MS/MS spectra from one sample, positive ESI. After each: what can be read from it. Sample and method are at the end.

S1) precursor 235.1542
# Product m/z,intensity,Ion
81.070,2,
83.049,100,C5H7O+ (C6H16O4 lost)
85.065,8,C5H9O+ (C6H14O4 lost)
86.097,10,
87.044,6,C4H7O2+ (C7H16O3 lost)
101.060,14,C5H9O2+ (C6H14O3 lost)
127.076,3,
129.091,3,
141.091,13,C8H13O2+ (C3H10O3 lost)
159.102,8,C8H15O3+ (C3H8O2 lost)
189.089,2,
203.118,2,
218.131,5,
Identity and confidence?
Likely formula C11H22O5 ([M+H]+, ion C11H23O5+). Estimated probability 0.75. RT = 236 s

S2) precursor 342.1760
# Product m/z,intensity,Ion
83.049,81,C5H7O+
87.044,15,C4H7O2+
89.060,23,C4H9O2+
101.060,19,C5H9O2+
103.039,40,C4H7O3+
103.075,14,C5H11O2+
117.055,100,C5H9O3+
127.075,31,C7H11O2+
141.091,24,C8H13O2+
261.112,23,
279.123,17,
282.170,16,
289.107,23,
307.118,41,
311.207,22,
324.108,14,
324.146,20,
325.129,32,
What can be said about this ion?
Likely formula C13H24O9 ([M+NH4]+, ion C13H28NO9+). Class: Carboxylic acids and derivatives. Estimated probability 0.86. RT = 236 s.
Chance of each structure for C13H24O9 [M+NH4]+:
- COC(=O)COCCOCCOCCOCCOCC(=O)O, p=0.23
- not listed, p=0.77

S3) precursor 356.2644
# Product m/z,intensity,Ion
81.070,7,C6H9+
83.049,100,C5H7O+
85.065,9,C5H9O+
87.044,12,C4H7O2+
89.060,3,
99.044,4,
101.060,14,C5H9O2+
127.075,20,C7H11O2+
129.091,13,C7H13O2+
141.091,35,C8H13O2+
143.107,3,
159.102,15,C8H15O3+ (C8H23NO4 lost)
163.042,14,
164.046,9,
217.143,5,
235.154,14,
293.196,6,C14H29O6+ (C2H9NO lost)
311.206,32,C14H31O7+ (C2H7N lost)
Identity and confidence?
Likely formula C16H34O7 ([M+NH4]+, ion C16H38NO7+). Estimated probability 0.80. RT = 236 s

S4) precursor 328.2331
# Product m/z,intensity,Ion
81.070,6,C6H9+
83.049,100,C5H7O+
85.065,9,C5H9O+
87.044,15,C4H7O2+
89.060,71,C4H9O2+
101.060,13,C5H9O2+
103.075,11,C5H11O2+
127.075,19,C7H11O2+
129.091,13,C7H13O2+ (C7H21NO5 lost)
133.086,26,C6H13O3+ (C8H21NO4 lost)
141.091,33,C8H13O2+ (C6H21NO5 lost)
147.102,12,C7H15O3+ (C7H19NO4 lost)
159.102,13,C8H15O3+ (C6H19NO4 lost)
177.112,8,C8H17O4+ (C6H17NO3 lost)
235.154,15,C11H23O5+ (C3H11NO2 lost)
253.165,9,C11H25O6+ (C3H9NO lost)
293.196,6,C14H29O6+ (H2O + NH3 lost)
311.206,44,C14H31O7+ (NH3 lost)
Identity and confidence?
Tentatively CC(O)COCC(CO)(COCC(C)O)COCC(C)O or a related isomer (C14H30O7, [M+NH4]+). Estimated probability 0.51. RT = 237 s.
Chance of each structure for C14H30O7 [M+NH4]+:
- CC(O)COCC(CO)(COCC(C)O)COCC(C)O, p=0.27
- OCCCOCC(CO)(COCCCO)COCCCO, p=0.04
- not listed, p=0.69

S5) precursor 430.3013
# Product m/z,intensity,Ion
81.070,15,C6H9+
83.049,100,C5H7O+
85.065,9,C5H9O+
87.044,23,C4H7O2+
89.060,11,C4H9O2+
99.044,17,C5H7O2+
101.060,15,C5H9O2+
127.075,44,C7H11O2+
129.091,16,C7H13O2+
133.086,10,C6H13O3+
141.091,28,C8H13O2+
159.102,16,C8H15O3+
235.154,8,C11H23O5+ (C8H21NO4 lost)
309.191,8,
349.129,8,
367.233,8,C17H35O8+ (C2H9NO lost)
385.243,44,C17H37O9+ (C2H7N lost)
395.132,10,
Best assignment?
Best ion formula, uncertain: C19H44NO9+. Estimated probability 0.65. RT = 241 s

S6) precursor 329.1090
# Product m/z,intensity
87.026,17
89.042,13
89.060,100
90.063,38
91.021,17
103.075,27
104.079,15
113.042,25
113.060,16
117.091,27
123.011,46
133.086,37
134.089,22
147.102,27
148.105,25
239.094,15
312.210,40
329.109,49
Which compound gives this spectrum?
By mass alone: 147.102 C7H15O3+, 133.086 C6H13O3+, 117.091 C6H13O2+, 113.060 C6H9O2+, 103.075 C5H11O2+, 89.060 C4H9O2+. Often a marker: 133.086 (polyethylene glycol unit), 89.060 (polyethylene glycol unit); isomers are possible. RT = 242 s

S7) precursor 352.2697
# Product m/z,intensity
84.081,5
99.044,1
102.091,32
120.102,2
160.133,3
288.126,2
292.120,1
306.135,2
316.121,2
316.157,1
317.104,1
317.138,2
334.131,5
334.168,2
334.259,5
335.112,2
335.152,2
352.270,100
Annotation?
Mass differences fit H2O to 334.259. Tentative formulas, best first: C17H38NO6+, score 0.87. Assuming C17H38NO6+: peaks explained: 334.259 C17H36NO5+, 160.133 C8H18NO2+, 120.102 C5H14NO2+, 102.091 C5H12NO+, 84.081 C5H10N+. RT = 242 s

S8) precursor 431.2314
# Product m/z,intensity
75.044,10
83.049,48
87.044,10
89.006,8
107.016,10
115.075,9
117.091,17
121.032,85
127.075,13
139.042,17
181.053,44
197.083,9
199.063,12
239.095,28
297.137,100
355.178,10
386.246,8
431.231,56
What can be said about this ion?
By mass alone: 127.075 C7H11O2+, 117.091 C6H13O2+, 115.075 C6H11O2+, 87.044 C4H7O2+, 83.049 C5H7O+, 75.044 C3H7O2+. Tentative formulas, best first: C18H39O9S+, score 0.23. RT = 243 s

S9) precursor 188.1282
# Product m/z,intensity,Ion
79.054,9,C6H7+ (C3H11NO3 lost)
81.070,3,
83.086,13,C6H11+ (C3H7NO3 lost)
86.060,2,
93.070,5,C7H9+ (C2H9NO3 lost)
97.101,30,C7H13+ (C2H5NO3 lost)
100.112,3,
107.085,37,C8H11+ (CH7NO3 lost)
109.101,3,
124.112,16,C8H14N+ (CH2O2 + H2O lost)
125.096,41,C8H13O+ (CH5NO2 lost)
135.080,28,C9H11O+ (2 H2O + NH3 lost)
142.123,22,C8H16NO+ (CH2O2 lost)
152.107,12,C9H14NO+ (2 H2O lost)
153.091,21,C9H13O2+ (H2O + NH3 lost)
170.117,100,C9H16NO2+ (H2O lost)
171.101,3,
What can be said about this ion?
[M+H]+ of C9H17NO3; best candidate, uncertain: 9-amino-9-oxononanoic acid, NC(=O)CCCCCCCC(=O)O. Class: Fatty Acyls. Estimated probability 0.53. RT = 245 s.
Chance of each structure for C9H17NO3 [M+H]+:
- 9-amino-9-oxononanoic acid, NC(=O)CCCCCCCC(=O)O, p=0.53
- 8-amino-7-oxononanoic acid, CC(N)C(=O)CCCCCC(=O)O, p=0.07
- 8-amino-2-methyl-8-oxooctanoic acid, CC(CCCCCC(N)=O)C(=O)O, p=0.05
- not listed, p=0.35

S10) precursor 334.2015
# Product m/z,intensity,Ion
83.049,1,C5H7O+
97.065,1,C6H9O+
109.065,1,C7H9O+
124.112,1,C8H14N+
174.091,20,C11H12NO+ (C8H16O3 lost)
207.101,1,C12H15O3+ (C7H13NO lost)
235.096,2,C13H15O4+ (C6H13N lost)
253.107,2,
263.092,1,
271.118,1,
281.103,2,
281.139,1,
299.113,3,
299.149,1,
316.122,1,
316.157,1,
316.191,13,C19H26NO3+ (H2O lost)
334.202,100,precursor
Which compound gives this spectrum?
Likely formula C19H27NO4 ([M+H]+, ion C19H28NO4+). Estimated probability 0.79. RT = 246 s

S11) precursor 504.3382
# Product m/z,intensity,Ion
83.049,15,C5H7O+
87.044,10,C4H7O2+
89.060,96,C4H9O2+
113.060,6,C6H9O2+
123.080,8,C8H11O+
127.076,11,C7H11O2+
131.070,7,C6H11O3+
133.086,100,C6H13O3+
170.118,7,C9H16NO2+
177.112,26,C8H17O4+
355.116,7,
405.157,8,
423.123,8,
451.166,6,
459.278,27,
469.168,8,
486.186,6,
504.341,7,precursor
Which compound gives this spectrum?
[M+NH4]+ of C22H46O11; best candidate, uncertain: CCOCCOCCOCCOCCOCCOCCOCCOCCOCCOCCO. Class: Organooxygen compounds. Estimated probability 0.58. RT = 247 s.
Chance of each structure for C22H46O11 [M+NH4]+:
- CCOCCOCCOCCOCCOCCOCCOCCOCCOCCOCCO, p=0.58
- OCCOCCOCCOCCOCCCCOCCOCCOCCOCCOCCO, p=0.03
- not listed, p=0.39

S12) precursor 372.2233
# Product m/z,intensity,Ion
87.044,3,
89.060,30,C4H9O2+
103.039,3,
103.075,2,
117.055,100,C5H9O3+
133.086,23,C6H13O3+
161.081,11,C7H13O4+
177.112,5,C8H17O4+ (C7H17NO5 lost)
273.113,3,
291.123,5,
301.108,2,
301.144,2,
309.132,4,
319.119,7,
337.129,10,
355.141,5,
355.197,12,C15H31O9+ (NH3 lost)
372.219,29,precursor
Which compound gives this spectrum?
Tentatively COC(=O)COCCOCCOCCOCCOCCOCCO or a related isomer (C15H30O9, [M+NH4]+). Class: Carboxylic acids and derivatives. Estimated probability 0.52. RT = 247 s.
Chance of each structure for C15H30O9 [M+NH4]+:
- COC(=O)COCCOCCOCCOCCOCCOCCO, p=0.17
- O=C(O)CCOCCOCCOCCOCCOCCOCCO, p=0.04
- not listed, p=0.79

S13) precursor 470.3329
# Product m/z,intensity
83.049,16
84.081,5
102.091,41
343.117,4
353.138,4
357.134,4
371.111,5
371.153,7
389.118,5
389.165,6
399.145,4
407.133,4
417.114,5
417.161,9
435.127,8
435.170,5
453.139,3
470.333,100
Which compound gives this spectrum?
By mass alone: 102.091 C5H12NO+, 84.081 C5H10N+, 83.049 C5H7O+. Tentative formulas, best first: C22H48NO9+, score 0.18. RT = 250 s

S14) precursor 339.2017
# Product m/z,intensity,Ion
75.044,9,C3H7O2+
81.070,14,C6H9+
83.049,100,C5H7O+
85.065,25,C5H9O+
87.044,41,C4H7O2+
99.044,94,C5H7O2+
101.060,44,C5H9O2+
117.091,11,C6H13O2+
127.075,49,C7H11O2+
129.091,11,C7H13O2+
141.091,14,C8H13O2+ (C7H18O6 lost)
157.086,8,C8H13O3+ (C7H18O5 lost)
159.102,15,C8H15O3+ (C7H16O5 lost)
189.112,22,C9H17O4+ (C6H14O4 lost)
229.122,8,
275.129,10,
321.138,12,
339.199,26,precursor
Annotation?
Likely formula C15H30O8 ([M+H]+, ion C15H31O8+). Estimated probability 0.83. RT = 252 s

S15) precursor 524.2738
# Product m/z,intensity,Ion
81.070,20,C6H9+
83.049,100,C5H7O+
85.065,6,C5H9O+
87.044,18,C4H7O2+
99.044,8,C5H7O2+
101.060,16,C5H9O2+
109.065,9,C7H9O+
120.995,5,C3H5O3S+
127.075,45,C7H11O2+
129.091,15,C7H13O2+
139.006,15,C3H7O4S+
141.091,27,C8H13O2+
159.102,10,C8H15O3+
207.032,16,C7H11O5S+
217.143,5,C11H21O4+
265.074,4,C10H17O6S+
373.152,5,
507.247,12,C20H43O12S+ (NH3 lost)
Which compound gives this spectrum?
Best ion formula, uncertain: C20H46NO12S+. Estimated probability 0.88. RT = 252 s

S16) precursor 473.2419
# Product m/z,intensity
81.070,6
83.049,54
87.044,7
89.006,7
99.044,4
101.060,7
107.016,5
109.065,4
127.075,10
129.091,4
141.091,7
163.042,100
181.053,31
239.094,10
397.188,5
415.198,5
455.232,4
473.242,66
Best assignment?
By mass alone: 141.091 C8H13O2+, 127.075 C7H11O2+, 101.060 C5H9O2+, 87.044 C4H7O2+, 83.049 C5H7O+, 81.070 C6H9+. Tentative formulas, best first: C20H41O10S+, score 0.17. RT = 253 s

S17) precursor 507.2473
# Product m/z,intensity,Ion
81.070,22,C6H9+
83.049,100,C5H7O+
85.028,4,C4H5O2+
85.065,6,C5H9O+
87.044,18,C4H7O2+
99.044,8,C5H7O2+
101.060,16,C5H9O2+
109.065,10,C7H9O+
120.995,7,C3H5O3S+
127.075,42,C7H11O2+
129.091,15,C7H13O2+
139.006,18,C3H7O4S+
141.091,19,C8H13O2+
151.006,4,C4H7O4S+
159.102,10,C8H15O3+
207.032,7,C7H11O5S+
217.143,4,
265.074,4,
What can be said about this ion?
Best ion formula, uncertain: C20H43O12S+. Another ion of the same compound would help confirm this. Estimated probability 0.82. RT = 254 s

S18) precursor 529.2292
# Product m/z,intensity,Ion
83.049,3,C5H7O+
169.084,2,C7H14NaO3+
237.040,1,
297.168,2,
315.178,10,C14H28NaO6+
333.189,3,C14H30NaO7+ (C6H12O5S lost)
355.209,3,
373.220,27,C17H34NaO7+ (C3H8O5S lost)
389.215,3,C17H34NaO8+ (C3H8O4S lost)
391.230,23,C17H36NaO8+ (C3H6O4S lost)
413.251,2,
431.262,41,C20H40NaO8+ (H2O4S lost)
447.259,1,
453.176,3,C17H34NaO10S+ (C3H8O2 lost)
471.186,1,
511.221,3,
529.229,100,precursor
Annotation?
Best ion formula, uncertain: C20H42NaO12S+. Another ion of the same compound would help confirm this. Estimated probability 0.86. RT = 254 s

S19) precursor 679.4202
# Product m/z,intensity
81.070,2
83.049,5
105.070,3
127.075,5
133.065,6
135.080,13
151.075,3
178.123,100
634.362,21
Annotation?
Mass differences fit C2H7N to 634.362. By mass alone: 135.080 C9H11O+, 127.075 C7H11O2+, 83.049 C5H7O+. RT = 256 s

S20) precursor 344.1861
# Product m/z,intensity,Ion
148.112,60,C10H14N+ (C10H12O4 lost)
203.106,3,C13H15O2+ (C7H11NO2 lost)
217.087,3,C13H13O3+ (C7H13NO lost)
217.122,4,C14H17O2+ (C6H9NO2 lost)
245.118,6,C15H17O3+ (C5H9NO lost)
249.112,3,C14H17O4+ (C6H9N lost)
263.091,5,
263.127,9,C15H19O4+ (C5H7N lost)
273.111,3,C16H17O4+ (C4H9N lost)
281.102,5,
281.137,4,
291.086,4,
291.122,10,
309.096,7,
309.133,15,
327.106,4,
327.143,8,
344.185,100,precursor
What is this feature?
Best ion formula, uncertain: C20H26NO4+. Estimated probability 0.85. RT = 257 s

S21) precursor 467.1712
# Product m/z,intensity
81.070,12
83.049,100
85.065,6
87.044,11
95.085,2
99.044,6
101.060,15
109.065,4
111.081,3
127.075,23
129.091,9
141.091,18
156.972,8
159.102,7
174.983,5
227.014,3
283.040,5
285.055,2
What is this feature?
By mass alone: 159.102 C8H15O3+, 141.091 C8H13O2+, 129.091 C7H13O2+, 127.075 C7H11O2+, 101.060 C5H9O2+, 99.044 C5H7O2+, 87.044 C4H7O2+, 85.065 C5H9O+, 83.049 C5H7O+, 81.070 C6H9+. Tentative formulas, best first: C21H32NaO8S+, score 0.20. RT = 257 s

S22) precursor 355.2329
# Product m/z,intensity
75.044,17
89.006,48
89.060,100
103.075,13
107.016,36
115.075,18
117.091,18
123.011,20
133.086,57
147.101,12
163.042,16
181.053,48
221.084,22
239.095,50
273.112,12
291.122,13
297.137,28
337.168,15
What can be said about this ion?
Likely formula C16H34O8 ([M+H]+, ion C16H35O8+). RT = 257 s

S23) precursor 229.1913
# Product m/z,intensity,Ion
95.086,21,C7H11+ (C5H14N2O2 lost)
97.065,27,C6H9O+ (C6H16N2O lost)
100.112,78,C6H14N+ (C6H11NO2 lost)
107.085,17,C8H11+ (C4H14N2O2 lost)
109.065,18,C7H9O+ (C5H16N2O lost)
115.075,25,C6H11O2+ (C6H14N2 lost)
121.101,17,C9H13+ (C3H12N2O2 lost)
123.080,34,C8H11O+ (C4H14N2O lost)
131.071,20,
151.076,21,
156.138,51,C9H18NO+ (C3H7NO lost)
165.091,34,
169.086,50,
173.165,100,C9H21N2O+ (C3H4O lost)
183.102,30,
193.086,35,
211.096,17,
229.190,33,precursor
Identity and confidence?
[M+H]+ of C12H24N2O2; best candidate, uncertain: N-[6-(propanoylamino)hexyl]propanamide, CCC(=O)NCCCCCCNC(=O)CC. Class: Carboxylic acids and derivatives. Estimated probability 0.51. RT = 258 s.
Chance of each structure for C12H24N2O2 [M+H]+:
- N-[6-(propanoylamino)hexyl]propanamide, CCC(=O)NCCCCCCNC(=O)CC, p=0.51
- not listed, p=0.49

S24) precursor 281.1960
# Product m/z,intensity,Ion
89.060,100,C4H9O2+ (C9H20O4 lost)
103.075,28,C5H11O2+ (C8H18O4 lost)
119.085,9,C9H11+ (C4H18O6 lost)
133.101,10,C10H13+ (C3H16O6 lost)
135.081,10,C9H11O+ (C4H18O5 lost)
147.102,26,C7H15O3+ (C6H14O3 lost)
161.096,12,
175.075,10,
175.112,14,
189.090,10,
189.127,12,
203.106,10,
217.086,10,
217.121,18,
235.096,10,
235.134,9,
245.116,16,
263.131,22,
Which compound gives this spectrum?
Likely formula C13H28O6 ([M+H]+, ion C13H29O6+). A better scan would help confirm this. Estimated probability 0.84. RT = 259 s

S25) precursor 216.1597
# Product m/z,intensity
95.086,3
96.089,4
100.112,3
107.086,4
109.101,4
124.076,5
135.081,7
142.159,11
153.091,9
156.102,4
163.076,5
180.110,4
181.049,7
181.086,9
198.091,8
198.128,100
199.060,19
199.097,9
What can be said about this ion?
Ion formula C11H22NO3+; adduct and structure open. A better scan would help confirm this. Some main peaks are unassigned, so the spectrum may be mixed. RT = 262 s

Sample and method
Source given for the study: environmental samples
Mass spectrometer: Q Exactive
Preparation in this study: DOM extracted from seawater by solid-phase extraction (PPL cartridges); analysed by LC-MS on a Q Exactive.
Study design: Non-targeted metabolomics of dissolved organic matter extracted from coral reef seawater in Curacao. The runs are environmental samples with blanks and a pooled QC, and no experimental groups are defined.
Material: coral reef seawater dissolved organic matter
Method: Q Exactive LC-MS
Setting: coral reef
Extract: solid-phase extraction (PPL)
Dataset: DOM - Curacao Coral Reef
